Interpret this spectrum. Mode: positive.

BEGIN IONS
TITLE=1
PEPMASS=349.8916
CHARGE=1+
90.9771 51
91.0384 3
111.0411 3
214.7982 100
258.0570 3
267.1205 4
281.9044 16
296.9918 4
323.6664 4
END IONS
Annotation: Reads as inorganic or metal-containing ion. (p = 0.65). It comes off at 0.7 min.

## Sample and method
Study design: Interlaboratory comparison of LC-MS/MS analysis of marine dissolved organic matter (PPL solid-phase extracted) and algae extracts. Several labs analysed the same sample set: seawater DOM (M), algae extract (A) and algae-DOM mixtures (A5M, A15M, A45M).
This injection: run type: blank; method: laboratory 8
Dataset: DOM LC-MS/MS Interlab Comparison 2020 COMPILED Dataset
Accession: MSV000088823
